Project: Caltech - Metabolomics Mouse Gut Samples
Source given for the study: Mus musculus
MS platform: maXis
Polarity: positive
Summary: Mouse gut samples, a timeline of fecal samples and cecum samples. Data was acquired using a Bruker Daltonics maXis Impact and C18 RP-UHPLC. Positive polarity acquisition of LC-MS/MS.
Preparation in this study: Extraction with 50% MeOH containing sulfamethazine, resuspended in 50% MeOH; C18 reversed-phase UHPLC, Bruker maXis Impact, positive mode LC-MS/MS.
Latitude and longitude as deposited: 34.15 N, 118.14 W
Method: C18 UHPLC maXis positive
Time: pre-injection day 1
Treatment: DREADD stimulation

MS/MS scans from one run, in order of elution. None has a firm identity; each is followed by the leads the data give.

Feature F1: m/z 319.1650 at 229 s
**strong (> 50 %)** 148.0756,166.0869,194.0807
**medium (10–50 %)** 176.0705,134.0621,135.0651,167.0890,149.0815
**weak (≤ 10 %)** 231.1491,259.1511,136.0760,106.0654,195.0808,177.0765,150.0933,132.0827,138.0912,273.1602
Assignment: Likely formula C17H22N2O4 ([M+H]+, ion C17H23N2O4+).
Peaks: 106.0654: C7H8N+; 135.0651: C5H11O4+ (loss of C12H12N2); 136.0760: C8H10NO+ (loss of C9H13NO3); 138.0912: C8H12NO+ (loss of C9H11NO3); 148.0756: C9H10NO+ (loss of C8H13NO3); 166.0869: C9H12NO2+ (loss of C8H11NO2); 176.0705: C10H10NO2+ (loss of C7H13NO2); 194.0807: C10H12NO3+ (loss of C7H11NO); 195.0808: C14H11O+ (loss of C3H12N2O3); 231.1491: C14H19N2O+ (loss of C3H4O3); 273.1602: C16H21N2O2+ (loss of CH2O2)

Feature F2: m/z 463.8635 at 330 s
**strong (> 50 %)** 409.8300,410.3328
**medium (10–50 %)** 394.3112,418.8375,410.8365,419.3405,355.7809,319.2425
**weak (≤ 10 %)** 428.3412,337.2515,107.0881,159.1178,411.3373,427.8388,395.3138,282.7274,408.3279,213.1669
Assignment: Fragments with one fitting formula: 159.1178 C12H15+. No confident formula. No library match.

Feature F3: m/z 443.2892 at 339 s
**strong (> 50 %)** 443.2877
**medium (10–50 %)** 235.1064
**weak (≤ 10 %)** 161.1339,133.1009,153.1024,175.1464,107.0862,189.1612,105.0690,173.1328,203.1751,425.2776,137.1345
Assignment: Neutral losses: H2O to 425.2776. Fragments with one fitting formula: 173.1328 C13H17+, 133.1009 C10H13+, 107.0862 C8H11+. Tentative formulas, best first: C19H44N2O7P+, score 0.13. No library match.

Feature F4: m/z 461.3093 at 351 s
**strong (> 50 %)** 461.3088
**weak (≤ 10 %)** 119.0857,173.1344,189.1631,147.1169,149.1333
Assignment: Best ion formula, uncertain: C22H46NaO8+. Another ion of the same compound would help confirm this.
Peaks: 119.0857: C9H11+; 147.1169: C11H15+; 149.1333: C11H17+; 461.3088: C22H46NaO8+ precursor

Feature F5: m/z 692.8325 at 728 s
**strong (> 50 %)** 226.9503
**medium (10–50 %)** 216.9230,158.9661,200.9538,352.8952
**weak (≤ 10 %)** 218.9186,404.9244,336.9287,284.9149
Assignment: Reads as inorganic or metal-containing ion.
